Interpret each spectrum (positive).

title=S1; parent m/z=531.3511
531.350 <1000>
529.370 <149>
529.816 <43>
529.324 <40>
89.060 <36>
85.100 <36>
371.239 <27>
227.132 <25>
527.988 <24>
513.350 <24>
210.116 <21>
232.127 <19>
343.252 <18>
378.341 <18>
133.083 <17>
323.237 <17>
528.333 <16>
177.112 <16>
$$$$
Ion formula probably C26H52NaO9+. Another ion of the same compound would help confirm this. RT 6.1 min.

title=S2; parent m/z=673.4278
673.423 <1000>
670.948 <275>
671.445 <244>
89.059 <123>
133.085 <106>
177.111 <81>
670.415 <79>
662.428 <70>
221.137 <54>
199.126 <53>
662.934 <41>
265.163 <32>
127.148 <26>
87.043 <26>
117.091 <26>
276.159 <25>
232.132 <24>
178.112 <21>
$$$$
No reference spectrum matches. Formula: undetermined. Fragments with one fitting formula: 127.148 C9H19+, 117.091 C6H13O2+, 87.043 C4H7O2+. RT 6.2 min.

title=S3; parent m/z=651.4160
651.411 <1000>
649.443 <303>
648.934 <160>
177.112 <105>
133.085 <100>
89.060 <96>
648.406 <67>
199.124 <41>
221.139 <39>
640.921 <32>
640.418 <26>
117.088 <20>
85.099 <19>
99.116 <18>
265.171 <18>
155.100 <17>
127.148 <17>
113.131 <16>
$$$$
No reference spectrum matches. Formula: undetermined. Fragments with one fitting formula: 127.148 C9H19+, 99.116 C7H15+, 89.060 C4H9O2+. Commonly read as 89.060 (polyethylene glycol unit), though other structures fit. RT 6.2 min.

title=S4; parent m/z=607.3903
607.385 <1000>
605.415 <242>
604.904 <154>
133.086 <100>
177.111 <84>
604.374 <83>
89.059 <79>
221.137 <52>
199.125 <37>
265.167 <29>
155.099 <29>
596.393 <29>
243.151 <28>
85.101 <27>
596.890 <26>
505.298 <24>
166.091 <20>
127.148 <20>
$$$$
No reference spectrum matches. Formula: undetermined. Fragments with one fitting formula: 133.086 C6H13O3+, 127.148 C9H19+, 89.059 C4H9O2+, 85.101 C6H13+. Commonly read as 133.086 (polyethylene glycol unit), 89.059 (polyethylene glycol unit), though other structures fit. RT 6.2 min.

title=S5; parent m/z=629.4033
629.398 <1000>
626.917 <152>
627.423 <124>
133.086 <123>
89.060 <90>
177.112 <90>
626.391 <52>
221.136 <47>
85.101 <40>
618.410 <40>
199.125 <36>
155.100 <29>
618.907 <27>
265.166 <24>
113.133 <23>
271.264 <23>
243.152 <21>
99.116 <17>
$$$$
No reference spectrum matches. Formula: undetermined. Fragments with one fitting formula: 133.086 C6H13O3+, 113.133 C8H17+, 99.116 C7H15+, 89.060 C4H9O2+, 85.101 C6H13+. Commonly read as 133.086 (polyethylene glycol unit), 89.060 (polyethylene glycol unit), though other structures fit. RT 6.2 min.

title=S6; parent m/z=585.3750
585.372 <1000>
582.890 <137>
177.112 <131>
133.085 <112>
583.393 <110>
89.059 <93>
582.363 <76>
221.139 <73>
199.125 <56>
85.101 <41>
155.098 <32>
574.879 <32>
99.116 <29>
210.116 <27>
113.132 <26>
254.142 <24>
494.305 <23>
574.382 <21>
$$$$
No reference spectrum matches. Formula: undetermined. Fragments with one fitting formula: 113.132 C8H17+, 99.116 C7H15+, 85.101 C6H13+. RT 6.2 min.

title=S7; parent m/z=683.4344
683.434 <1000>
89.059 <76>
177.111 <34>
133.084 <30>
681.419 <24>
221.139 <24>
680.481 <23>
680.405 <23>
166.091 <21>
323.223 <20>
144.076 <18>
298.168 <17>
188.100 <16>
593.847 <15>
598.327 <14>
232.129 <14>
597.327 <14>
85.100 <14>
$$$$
Ion formula probably C37H63O11+. A better scan would help confirm this. RT 6.2 min.

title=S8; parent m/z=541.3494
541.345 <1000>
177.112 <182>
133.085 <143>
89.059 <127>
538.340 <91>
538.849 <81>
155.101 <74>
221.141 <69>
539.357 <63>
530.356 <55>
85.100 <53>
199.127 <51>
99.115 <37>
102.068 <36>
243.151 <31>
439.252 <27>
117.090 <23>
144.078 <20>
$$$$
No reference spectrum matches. Formula: undetermined. RT 6.2 min.

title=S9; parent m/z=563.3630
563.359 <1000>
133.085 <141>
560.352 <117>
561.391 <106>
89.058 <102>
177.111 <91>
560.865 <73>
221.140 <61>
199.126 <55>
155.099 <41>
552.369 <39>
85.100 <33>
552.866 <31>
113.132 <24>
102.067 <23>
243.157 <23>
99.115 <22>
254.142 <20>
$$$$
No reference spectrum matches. Formula: undetermined. Fragments with one fitting formula: 113.132 C8H17+, 85.100 C6H13+. RT 6.3 min.

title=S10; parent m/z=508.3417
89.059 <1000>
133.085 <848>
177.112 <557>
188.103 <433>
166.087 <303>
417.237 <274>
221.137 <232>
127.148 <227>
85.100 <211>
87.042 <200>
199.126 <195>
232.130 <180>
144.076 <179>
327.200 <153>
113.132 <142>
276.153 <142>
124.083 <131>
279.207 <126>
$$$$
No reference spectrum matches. Formula: undetermined. Fragments with one fitting formula: 127.148 C9H19+, 113.132 C8H17+. RT 6.3 min.

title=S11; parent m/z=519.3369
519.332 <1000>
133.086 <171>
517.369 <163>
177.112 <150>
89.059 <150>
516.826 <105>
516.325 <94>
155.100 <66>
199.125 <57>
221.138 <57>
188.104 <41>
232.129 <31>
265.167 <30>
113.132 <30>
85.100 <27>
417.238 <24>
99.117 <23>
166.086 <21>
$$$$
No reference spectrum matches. Formula: undetermined. Fragments with one fitting formula: 166.086 C9H12NO2+, 133.086 C6H13O3+, 113.132 C8H17+, 99.117 C7H15+, 89.059 C4H9O2+, 85.100 C6H13+. Commonly read as 133.086 (polyethylene glycol unit), 89.059 (polyethylene glycol unit), though other structures fit. RT 6.3 min.

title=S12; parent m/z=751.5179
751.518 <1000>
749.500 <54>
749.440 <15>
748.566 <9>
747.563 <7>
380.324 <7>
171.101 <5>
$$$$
Ion formula probably C43H77O6P2+. A better scan would help confirm this. RT 6.3 min.

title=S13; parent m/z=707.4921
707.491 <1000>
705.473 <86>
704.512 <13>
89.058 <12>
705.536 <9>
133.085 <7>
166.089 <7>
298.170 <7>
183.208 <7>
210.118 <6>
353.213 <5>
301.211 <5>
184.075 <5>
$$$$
Ion formula probably C46H69NaO2P+. A better scan would help confirm this. RT 6.3 min.

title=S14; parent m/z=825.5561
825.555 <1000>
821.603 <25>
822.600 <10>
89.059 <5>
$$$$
Ion formula probably C40H82NaO15+. Another ion of the same compound would help confirm this. RT 6.3 min.

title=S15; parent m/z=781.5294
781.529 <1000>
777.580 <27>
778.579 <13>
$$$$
Ion formula probably C38H78NaO14+. Another ion of the same compound would help confirm this. RT 6.3 min.

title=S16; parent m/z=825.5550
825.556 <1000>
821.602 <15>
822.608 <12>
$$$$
Ion formula probably C40H82NaO15+. Another ion of the same compound would help confirm this. RT 6.3 min.

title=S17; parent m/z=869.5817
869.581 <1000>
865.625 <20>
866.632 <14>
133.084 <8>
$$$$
Ion formula probably C42H86NaO16+. Another ion of the same compound would help confirm this. RT 6.3 min.

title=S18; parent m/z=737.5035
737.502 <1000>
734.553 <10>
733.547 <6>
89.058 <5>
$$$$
Ion formula probably C36H74NaO13+. A better scan would help confirm this. RT 6.3 min.

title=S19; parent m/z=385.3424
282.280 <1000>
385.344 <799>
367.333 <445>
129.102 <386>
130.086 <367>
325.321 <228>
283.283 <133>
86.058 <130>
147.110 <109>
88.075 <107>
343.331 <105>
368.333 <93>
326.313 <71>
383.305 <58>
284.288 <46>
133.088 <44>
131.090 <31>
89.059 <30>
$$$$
C22H45N2O3+; most likely C22H44N2O3 as [M+H]+. No structure assigned. Class: Carboxylic acids and derivatives. RT 6.3 min.
Annotated peaks: 88.075: C4H10NO+; 129.102: C6H13N2O+; 130.086: C6H12NO2+; 325.321: C20H41N2O+ (loss of C2H4O2); 343.331: C20H43N2O2+ (loss of C2H2O); 367.333: C22H43N2O2+ (loss of H2O); 385.344: precursor
Structure candidates for C22H44N2O3 [M+H]+, most likely first: CCCCCCCCCCCCCCCC(=O)NCCN(CCO)C(C)=O (in silico) 16%; none of these 84%

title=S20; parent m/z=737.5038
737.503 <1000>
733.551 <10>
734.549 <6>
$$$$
Ion formula probably C36H74NaO13+. A better scan would help confirm this. RT 6.3 min.

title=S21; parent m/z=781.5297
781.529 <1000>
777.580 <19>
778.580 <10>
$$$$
Ion formula probably C38H78NaO14+. Another ion of the same compound would help confirm this. RT 6.3 min.

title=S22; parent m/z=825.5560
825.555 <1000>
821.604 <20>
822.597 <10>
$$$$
Ion formula probably C40H82NaO15+. Another ion of the same compound would help confirm this. RT 6.4 min.

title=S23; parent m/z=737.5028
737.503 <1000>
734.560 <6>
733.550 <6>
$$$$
Ion formula probably C36H74NaO13+. A better scan would help confirm this. RT 6.4 min.

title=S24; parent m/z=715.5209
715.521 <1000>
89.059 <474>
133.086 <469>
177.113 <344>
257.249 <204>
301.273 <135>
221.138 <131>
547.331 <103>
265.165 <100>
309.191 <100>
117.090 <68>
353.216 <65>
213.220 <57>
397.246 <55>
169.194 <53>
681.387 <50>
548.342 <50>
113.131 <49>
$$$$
C36H75O13+; most likely C36H74O13 as [M+H]+. No structure assigned. A better scan would help confirm this. RT 6.4 min.
Annotated peaks: 89.059: C4H9O2+; 117.090: C6H13O2+; 133.086: C6H13O3+; 169.194: C12H25+; 221.138: C10H21O5+; 265.165: C12H25O6+; 301.273: C18H37O3+; 309.191: C14H29O7+; 353.216: C16H33O8+; 547.331: C24H51O13+; 715.521: precursor
Structure candidates for C36H74O13 [M+H]+, most likely first: CCCCCCCCCCCCOCCOCCOCCOCCOCCOCCOCCOCCOCCOCCOCCOCCO 39%; CCCCCCCCCCCCOCCCOCOCCOCCOCCOCCOCCOCCOCCOCCOCCOCCO 4%; CCCCCCCCOCCOCCOCCOCCOCCOCCOCCOCCOCCOCCOCCOCCOCCCC 3%; none of these 54%

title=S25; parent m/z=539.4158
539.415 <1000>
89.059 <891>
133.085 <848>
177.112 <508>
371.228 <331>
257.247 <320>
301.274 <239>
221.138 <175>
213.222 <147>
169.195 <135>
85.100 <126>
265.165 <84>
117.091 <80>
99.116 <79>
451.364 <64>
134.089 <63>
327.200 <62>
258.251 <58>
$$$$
Tentatively Octaethylene glycol monododecyl ether, CCCCCCCCCCCCOCCOCCOCCOCCOCCOCCOCCOCCO or a related isomer (C28H58O9, [M+H]+). Class: Organooxygen compounds. RT 6.4 min.
Annotated peaks: 89.059: C4H9O2+; 99.116: C7H15+; 117.091: C6H13O2+; 133.085: C6H13O3+; 169.195: C12H25+; 177.112: C8H17O4+; 221.138: C10H21O5+; 257.247: C16H33O2+; 265.165: C12H25O6+; 301.274: C18H37O3+; 327.200: C14H31O8+; 371.228: C16H35O9+; 451.364: C24H51O7+ (loss of C4H8O2); 539.415: precursor
Structure candidates for C28H58O9 [M+H]+, most likely first: Octaethylene glycol monododecyl ether, CCCCCCCCCCCCOCCOCCOCCOCCOCCOCCOCCOCCO 51%; none of these 49%
